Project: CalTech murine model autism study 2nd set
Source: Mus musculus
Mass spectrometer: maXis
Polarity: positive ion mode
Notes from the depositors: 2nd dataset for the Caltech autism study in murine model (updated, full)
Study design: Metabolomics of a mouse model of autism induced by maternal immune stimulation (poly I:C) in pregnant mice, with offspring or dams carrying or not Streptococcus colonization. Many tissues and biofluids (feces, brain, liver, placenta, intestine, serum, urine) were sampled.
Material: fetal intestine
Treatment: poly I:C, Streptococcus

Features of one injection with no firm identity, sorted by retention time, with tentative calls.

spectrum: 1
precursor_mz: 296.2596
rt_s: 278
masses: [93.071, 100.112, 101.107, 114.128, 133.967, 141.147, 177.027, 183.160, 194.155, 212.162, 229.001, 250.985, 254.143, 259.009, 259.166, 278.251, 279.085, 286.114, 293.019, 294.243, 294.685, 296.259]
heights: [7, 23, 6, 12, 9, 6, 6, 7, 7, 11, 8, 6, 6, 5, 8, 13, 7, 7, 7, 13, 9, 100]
Tentative composition C18H34NO2+.

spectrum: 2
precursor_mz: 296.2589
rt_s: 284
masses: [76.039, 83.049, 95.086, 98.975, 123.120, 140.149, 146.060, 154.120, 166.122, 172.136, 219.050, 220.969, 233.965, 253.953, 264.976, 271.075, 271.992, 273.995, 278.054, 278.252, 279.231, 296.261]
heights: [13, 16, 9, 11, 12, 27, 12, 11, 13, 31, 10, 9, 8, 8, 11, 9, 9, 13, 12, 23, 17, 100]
Mass differences fit NH3 to 279.231. By mass alone: 166.122 C10H16NO+, 95.086 C7H11+, 83.049 C5H7O+. Formula: undetermined. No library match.

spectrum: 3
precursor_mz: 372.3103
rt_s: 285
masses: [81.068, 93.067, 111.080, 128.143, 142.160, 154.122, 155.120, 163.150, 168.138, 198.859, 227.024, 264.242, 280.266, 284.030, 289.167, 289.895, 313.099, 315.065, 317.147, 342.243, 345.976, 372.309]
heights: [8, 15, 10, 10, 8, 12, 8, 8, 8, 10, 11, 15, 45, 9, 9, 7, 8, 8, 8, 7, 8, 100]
Tentative composition C21H42NO4+. A better scan would help confirm this.

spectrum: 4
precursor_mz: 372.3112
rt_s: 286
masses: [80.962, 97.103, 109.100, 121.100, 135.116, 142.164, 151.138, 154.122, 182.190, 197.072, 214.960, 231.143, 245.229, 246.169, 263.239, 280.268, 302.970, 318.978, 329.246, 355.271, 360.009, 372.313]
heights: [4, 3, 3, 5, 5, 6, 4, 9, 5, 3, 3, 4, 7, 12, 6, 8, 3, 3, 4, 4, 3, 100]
Formula: undetermined. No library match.

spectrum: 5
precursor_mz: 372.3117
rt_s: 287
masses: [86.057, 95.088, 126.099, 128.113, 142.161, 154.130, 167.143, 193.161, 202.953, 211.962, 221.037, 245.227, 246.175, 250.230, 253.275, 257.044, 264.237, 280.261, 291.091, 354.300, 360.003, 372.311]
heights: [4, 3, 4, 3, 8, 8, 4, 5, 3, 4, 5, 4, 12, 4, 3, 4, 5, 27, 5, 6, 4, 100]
Tentative composition C21H42NO4+.

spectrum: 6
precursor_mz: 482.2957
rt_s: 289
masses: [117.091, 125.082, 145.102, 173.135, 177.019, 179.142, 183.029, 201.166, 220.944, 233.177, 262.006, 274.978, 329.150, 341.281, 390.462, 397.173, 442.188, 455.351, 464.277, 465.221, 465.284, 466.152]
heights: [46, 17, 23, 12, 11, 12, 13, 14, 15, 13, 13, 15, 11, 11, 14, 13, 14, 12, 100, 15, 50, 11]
By mass alone: 125.082 C5H9N4+, 117.091 C6H13O2+. Formula: undetermined. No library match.

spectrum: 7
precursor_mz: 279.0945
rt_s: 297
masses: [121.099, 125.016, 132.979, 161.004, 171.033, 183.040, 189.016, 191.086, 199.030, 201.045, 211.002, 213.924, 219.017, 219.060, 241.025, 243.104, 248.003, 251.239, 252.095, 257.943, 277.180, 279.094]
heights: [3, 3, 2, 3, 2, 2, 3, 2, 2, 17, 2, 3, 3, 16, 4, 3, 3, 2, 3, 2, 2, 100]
[M+H]+ of C18H15OP; best candidate, uncertain: Triphenylphosphine oxide, O=P(c1ccccc1)(c1ccccc1)c1ccccc1.

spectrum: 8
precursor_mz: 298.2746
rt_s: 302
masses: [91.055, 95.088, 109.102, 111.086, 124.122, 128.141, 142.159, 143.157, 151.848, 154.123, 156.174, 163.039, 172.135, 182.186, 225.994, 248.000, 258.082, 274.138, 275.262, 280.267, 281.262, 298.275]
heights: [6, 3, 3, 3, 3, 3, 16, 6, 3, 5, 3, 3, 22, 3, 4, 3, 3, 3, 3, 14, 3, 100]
Ion formula C18H36NO2+; adduct and structure open.

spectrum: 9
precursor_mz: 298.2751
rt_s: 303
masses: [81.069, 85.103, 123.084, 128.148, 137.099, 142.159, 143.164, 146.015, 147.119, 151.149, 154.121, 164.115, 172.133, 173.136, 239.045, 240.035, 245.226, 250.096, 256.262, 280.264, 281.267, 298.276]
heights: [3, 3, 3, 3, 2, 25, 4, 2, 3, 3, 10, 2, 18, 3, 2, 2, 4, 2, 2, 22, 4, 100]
Mass differences fit H2O to 280.264. Candidate ion formulas, none certain: C18H36NO2+ (score 0.83, explains 39%). If right, neutral C18H35NO2, [M+H]+. Assuming C18H36NO2+: assigned ions: 280.264 C18H34NO+, 245.226 C18H29+, 172.133 C9H18NO2+, 151.149 C11H19+, 142.159 C9H20N+, 81.069 C6H9+. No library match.

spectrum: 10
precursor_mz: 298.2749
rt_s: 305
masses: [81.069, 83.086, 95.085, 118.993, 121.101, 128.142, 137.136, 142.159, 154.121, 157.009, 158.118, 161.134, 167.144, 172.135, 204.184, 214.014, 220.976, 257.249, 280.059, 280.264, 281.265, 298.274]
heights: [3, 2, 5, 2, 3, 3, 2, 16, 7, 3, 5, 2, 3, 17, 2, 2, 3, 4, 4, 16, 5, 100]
Ion formula C18H36NO2+; adduct and structure open.

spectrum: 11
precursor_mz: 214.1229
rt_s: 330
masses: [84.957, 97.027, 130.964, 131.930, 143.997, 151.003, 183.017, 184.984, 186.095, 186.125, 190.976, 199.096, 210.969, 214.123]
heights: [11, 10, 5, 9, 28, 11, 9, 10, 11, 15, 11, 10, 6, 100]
Tentative composition C14H16NO+. This ion alone may not settle the call.

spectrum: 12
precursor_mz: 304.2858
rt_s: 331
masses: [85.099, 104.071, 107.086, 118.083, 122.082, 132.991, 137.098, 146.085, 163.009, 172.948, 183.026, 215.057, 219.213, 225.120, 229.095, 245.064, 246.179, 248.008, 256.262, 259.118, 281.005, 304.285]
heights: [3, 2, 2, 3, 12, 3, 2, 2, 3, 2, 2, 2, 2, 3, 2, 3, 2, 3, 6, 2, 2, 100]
Tentative composition C17H38NO3+. A better scan would help confirm this.

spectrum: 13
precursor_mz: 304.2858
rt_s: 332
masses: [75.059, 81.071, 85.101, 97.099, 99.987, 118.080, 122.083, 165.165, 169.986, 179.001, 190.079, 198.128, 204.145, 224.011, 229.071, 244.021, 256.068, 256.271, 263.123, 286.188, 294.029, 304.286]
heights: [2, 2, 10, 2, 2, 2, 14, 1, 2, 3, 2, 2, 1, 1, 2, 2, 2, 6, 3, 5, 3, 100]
Tentative composition C17H38NO3+. A better scan would help confirm this.

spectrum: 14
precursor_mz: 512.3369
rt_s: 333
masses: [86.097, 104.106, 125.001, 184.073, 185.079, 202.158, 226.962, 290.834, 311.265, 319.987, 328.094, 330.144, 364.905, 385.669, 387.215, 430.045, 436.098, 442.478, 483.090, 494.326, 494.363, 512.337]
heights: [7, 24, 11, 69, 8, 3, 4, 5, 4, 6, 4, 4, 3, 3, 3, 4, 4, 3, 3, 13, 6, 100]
Tentative composition C24H51NO8P+. A better scan would help confirm this. (p = 0.76).
Peak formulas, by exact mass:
m/z 512.337 C24H51NO8P+ (precursor)
m/z 387.215 C16H36O8P+
m/z 184.073 C5H15NO4P+
m/z 104.106 C5H14NO+
m/z 86.097 C5H12N+

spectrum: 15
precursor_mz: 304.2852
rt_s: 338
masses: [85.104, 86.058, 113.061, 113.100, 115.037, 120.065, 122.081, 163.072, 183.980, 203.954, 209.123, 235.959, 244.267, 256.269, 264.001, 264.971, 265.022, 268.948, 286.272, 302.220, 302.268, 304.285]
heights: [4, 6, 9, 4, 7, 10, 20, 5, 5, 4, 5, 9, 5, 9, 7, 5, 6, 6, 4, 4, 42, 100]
Ion formula C17H38NO3+; adduct and structure open.

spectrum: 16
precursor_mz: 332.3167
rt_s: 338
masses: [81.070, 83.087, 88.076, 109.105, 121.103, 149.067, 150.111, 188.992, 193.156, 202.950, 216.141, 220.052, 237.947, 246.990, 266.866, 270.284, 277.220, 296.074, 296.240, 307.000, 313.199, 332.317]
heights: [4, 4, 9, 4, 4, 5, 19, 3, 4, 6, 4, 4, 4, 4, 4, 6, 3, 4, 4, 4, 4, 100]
By mass alone: 88.076 C4H10NO+, 81.070 C6H9+. Formula: undetermined. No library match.

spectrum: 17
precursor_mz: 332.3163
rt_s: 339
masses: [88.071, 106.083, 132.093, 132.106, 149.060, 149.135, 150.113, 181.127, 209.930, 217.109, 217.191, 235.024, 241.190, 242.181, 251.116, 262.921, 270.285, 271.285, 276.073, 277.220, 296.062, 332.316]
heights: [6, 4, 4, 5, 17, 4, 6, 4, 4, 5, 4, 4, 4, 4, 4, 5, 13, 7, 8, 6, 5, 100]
Tentative composition C19H42NO3+.

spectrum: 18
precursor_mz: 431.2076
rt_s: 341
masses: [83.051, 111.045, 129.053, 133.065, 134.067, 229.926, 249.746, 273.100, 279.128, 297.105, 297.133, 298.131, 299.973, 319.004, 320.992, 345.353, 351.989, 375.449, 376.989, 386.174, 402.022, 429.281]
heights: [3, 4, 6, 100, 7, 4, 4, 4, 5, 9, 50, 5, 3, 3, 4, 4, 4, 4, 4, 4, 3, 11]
Likely formula C24H30O7 ([M+H]+, ion C24H31O7+). Class: Benzene and substituted derivatives. A better scan would help confirm this. (p = 0.79).
Peak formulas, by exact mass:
m/z 297.133 C15H21O6+
m/z 133.065 C9H9O+
m/z 111.045 C6H7O2+

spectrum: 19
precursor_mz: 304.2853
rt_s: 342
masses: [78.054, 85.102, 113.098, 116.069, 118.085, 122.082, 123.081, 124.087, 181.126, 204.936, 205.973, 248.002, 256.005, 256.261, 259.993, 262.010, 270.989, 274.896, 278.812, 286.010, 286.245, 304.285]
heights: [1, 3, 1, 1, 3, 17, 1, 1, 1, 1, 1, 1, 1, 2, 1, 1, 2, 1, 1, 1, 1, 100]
Tentative composition C17H38NO3+. A better scan would help confirm this.

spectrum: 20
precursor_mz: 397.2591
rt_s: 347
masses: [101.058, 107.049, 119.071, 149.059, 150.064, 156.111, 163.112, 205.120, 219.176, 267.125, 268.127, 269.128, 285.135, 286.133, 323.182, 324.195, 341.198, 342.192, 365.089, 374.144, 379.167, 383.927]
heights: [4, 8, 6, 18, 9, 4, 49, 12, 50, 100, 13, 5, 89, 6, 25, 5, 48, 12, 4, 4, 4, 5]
By mass alone: 163.112 C11H15O+, 107.049 C7H7O+. Formula: undetermined. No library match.

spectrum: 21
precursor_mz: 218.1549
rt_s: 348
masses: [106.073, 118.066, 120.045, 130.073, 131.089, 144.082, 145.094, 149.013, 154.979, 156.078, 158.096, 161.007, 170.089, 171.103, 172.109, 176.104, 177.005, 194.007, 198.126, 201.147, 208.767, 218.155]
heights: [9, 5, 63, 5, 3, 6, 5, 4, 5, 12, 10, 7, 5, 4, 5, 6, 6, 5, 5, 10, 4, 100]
Tentative composition C14H20NO+. A better scan would help confirm this. (p = 0.90).
Peak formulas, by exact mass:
m/z 218.155 C14H20NO+ (precursor)
m/z 158.096 C11H12N+
m/z 144.082 C10H10N+
m/z 120.045 C7H6NO+

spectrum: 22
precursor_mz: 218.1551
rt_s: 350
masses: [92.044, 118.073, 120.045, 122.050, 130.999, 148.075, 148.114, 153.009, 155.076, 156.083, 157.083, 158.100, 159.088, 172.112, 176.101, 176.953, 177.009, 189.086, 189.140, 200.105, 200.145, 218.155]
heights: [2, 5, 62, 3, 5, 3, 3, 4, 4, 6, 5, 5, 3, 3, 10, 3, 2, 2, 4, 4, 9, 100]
Tentative composition C14H20NO+. A better scan would help confirm this. (p = 0.88).
Peak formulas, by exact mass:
m/z 218.155 C14H20NO+ (precursor)
m/z 172.112 C12H14N+
m/z 148.075 C9H10NO+
m/z 120.045 C7H6NO+
